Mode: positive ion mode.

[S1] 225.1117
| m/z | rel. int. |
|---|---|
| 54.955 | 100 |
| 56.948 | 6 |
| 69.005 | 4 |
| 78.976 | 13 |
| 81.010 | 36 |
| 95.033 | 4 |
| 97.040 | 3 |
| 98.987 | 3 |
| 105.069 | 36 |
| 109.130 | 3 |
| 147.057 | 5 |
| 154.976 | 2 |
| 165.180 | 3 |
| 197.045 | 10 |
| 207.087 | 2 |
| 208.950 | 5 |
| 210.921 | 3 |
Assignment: Ion formula probably C12H17O4+. This scan alone may not settle the call. Eluted at 1614 s.

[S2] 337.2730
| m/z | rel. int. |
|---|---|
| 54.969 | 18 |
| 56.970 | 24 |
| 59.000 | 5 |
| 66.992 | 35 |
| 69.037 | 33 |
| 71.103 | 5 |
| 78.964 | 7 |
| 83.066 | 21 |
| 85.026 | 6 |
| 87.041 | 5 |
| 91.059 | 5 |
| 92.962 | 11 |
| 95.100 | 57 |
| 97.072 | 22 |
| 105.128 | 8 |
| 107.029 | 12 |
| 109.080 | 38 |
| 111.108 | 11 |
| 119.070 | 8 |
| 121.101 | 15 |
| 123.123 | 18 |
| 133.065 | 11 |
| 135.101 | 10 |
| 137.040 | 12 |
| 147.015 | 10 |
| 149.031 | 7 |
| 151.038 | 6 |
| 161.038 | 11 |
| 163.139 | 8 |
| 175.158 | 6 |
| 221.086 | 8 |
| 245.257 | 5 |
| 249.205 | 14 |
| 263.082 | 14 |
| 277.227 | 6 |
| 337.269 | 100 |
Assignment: No confident formula. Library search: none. Eluted at 1615 s.

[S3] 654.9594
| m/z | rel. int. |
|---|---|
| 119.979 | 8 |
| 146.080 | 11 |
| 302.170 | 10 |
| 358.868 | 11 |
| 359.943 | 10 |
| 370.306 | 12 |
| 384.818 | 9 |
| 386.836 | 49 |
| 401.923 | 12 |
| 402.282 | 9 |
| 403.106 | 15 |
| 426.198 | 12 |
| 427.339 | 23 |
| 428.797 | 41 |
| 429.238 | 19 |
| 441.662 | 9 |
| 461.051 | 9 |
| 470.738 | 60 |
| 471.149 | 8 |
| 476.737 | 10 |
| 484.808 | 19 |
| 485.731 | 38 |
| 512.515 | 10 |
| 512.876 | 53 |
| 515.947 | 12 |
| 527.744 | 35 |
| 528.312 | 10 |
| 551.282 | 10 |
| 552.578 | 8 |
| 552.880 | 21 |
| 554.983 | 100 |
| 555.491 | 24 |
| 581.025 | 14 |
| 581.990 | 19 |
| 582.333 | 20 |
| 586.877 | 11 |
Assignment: Reads as inorganic or metal-containing ion. Eluted at 1615 s.

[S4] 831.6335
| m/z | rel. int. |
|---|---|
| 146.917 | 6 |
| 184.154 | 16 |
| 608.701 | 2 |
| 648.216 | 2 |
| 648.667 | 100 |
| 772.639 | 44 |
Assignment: Ion C47H89N2NaO6P+, likely [M+Na]+ of C47H89N2O6P; structure open. This scan alone may not settle the call. Eluted at 1615 s.

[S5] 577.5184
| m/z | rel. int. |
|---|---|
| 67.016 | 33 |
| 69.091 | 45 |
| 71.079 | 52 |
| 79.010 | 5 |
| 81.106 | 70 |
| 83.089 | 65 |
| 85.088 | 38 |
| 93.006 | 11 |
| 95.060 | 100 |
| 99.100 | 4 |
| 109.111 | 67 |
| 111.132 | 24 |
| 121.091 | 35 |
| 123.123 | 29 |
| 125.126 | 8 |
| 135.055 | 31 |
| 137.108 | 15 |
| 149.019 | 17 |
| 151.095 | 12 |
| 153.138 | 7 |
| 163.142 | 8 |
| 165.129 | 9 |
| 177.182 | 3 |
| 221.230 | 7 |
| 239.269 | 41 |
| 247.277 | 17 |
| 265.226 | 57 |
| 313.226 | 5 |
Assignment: The ion is C37H69O4+. This scan alone may not settle the call. Eluted at 1616 s.

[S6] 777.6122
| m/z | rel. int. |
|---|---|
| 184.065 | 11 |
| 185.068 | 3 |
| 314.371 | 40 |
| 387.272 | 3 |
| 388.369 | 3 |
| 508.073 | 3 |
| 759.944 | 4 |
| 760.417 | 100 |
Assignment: Ion formula probably C42H86N2O8P+. Some main peaks are unassigned, so the spectrum may be mixed. Eluted at 1616 s.

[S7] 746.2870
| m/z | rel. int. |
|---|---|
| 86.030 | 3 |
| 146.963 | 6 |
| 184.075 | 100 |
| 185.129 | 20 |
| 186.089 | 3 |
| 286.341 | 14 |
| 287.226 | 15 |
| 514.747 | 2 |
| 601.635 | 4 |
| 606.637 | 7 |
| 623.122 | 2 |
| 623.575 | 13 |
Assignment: Tentative formulas, best first: C41H45N3NaO7S+, score 0.17. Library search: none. Eluted at 1616 s.

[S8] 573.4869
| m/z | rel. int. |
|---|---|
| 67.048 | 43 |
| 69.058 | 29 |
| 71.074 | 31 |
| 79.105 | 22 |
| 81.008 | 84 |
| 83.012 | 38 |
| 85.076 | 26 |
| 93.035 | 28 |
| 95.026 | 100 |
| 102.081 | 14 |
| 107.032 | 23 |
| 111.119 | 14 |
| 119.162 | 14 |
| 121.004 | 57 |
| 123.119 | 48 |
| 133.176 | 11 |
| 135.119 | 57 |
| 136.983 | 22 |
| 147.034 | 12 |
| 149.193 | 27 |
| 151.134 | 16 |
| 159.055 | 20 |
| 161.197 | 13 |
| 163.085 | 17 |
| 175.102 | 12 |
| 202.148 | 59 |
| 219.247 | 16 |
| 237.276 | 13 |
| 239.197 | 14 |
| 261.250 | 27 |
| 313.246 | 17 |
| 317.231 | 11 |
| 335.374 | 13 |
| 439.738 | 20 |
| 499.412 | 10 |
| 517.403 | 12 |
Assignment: No confident formula. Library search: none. Eluted at 1617 s.

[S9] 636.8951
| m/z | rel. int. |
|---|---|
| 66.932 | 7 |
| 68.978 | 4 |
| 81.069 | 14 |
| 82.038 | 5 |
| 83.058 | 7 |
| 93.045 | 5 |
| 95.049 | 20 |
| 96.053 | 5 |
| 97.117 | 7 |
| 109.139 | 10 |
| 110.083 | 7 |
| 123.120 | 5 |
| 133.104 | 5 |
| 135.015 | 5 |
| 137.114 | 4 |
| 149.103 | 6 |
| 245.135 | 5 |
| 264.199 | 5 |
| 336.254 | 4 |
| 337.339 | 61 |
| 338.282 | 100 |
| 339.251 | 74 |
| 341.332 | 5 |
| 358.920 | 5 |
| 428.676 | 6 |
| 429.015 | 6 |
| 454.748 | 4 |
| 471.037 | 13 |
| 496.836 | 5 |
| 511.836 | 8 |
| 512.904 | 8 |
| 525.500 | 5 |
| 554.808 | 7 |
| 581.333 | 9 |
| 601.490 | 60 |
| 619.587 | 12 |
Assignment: No confident formula. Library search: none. Eluted at 1617 s.

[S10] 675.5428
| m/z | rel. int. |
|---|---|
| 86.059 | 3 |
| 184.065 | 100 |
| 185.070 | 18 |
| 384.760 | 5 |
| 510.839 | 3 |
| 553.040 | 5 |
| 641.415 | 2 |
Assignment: Ion formula probably C37H76N2O6P+. Eluted at 1617 s.

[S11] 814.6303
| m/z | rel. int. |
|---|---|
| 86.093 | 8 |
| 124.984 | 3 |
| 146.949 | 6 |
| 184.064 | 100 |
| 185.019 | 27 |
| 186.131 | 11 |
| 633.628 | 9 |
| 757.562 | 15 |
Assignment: Ion formula probably C46H89NO8P+. This scan alone may not settle the call. Eluted at 1618 s.
Peaks: 757.562 = C42H80NO8P+•

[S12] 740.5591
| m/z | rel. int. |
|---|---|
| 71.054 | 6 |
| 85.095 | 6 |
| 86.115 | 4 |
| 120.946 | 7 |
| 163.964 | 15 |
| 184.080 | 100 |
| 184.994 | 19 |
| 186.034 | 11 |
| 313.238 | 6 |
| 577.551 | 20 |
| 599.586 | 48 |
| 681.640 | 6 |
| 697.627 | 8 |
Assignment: Ion formula probably C42H79NO7P+. This scan alone may not settle the call. Eluted at 1619 s.

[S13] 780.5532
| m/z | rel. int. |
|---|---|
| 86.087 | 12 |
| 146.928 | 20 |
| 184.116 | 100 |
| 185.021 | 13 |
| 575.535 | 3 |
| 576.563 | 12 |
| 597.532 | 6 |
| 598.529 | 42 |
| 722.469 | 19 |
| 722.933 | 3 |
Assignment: The ion is C44H79NO8P+. This scan alone may not settle the call. Some main peaks are unassigned, so the spectrum may be mixed. Eluted at 1620 s.

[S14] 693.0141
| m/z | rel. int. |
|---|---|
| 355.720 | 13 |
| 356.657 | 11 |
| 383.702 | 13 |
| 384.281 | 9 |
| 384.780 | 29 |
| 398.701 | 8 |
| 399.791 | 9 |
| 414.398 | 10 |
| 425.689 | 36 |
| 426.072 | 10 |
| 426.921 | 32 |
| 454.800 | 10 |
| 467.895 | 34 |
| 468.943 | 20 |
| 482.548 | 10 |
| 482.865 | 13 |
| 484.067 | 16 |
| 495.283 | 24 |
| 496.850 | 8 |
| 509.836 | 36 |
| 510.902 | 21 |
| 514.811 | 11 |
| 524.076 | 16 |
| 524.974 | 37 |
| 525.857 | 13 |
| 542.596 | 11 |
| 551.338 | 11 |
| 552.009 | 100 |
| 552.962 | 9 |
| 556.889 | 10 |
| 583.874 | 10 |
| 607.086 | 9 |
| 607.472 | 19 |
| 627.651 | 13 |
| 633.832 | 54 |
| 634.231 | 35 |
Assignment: Reads as inorganic or metal-containing ion. Eluted at 1620 s.

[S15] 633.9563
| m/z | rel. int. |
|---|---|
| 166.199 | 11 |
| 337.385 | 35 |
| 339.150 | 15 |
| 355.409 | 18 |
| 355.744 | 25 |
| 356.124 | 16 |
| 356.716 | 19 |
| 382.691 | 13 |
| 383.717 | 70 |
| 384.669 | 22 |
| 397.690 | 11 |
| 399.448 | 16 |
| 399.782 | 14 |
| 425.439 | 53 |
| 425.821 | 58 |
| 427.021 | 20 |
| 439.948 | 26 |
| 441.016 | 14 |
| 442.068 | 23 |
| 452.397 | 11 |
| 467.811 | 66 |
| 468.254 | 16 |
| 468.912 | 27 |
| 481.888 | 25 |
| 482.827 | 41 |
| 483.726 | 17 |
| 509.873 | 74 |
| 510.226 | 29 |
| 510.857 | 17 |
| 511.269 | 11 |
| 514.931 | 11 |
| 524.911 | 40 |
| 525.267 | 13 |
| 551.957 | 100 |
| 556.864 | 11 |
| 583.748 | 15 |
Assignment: Reads as inorganic or metal-containing ion. Eluted at 1621 s.

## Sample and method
Sample origin: Homo sapiens
Acquired on: Orbitrap Eclipse
Study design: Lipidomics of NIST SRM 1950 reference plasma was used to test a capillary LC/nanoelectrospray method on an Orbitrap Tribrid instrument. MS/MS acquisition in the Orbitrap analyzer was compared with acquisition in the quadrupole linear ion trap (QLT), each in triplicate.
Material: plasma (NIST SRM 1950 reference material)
Method: MS/MS in quadrupole linear ion trap
Title: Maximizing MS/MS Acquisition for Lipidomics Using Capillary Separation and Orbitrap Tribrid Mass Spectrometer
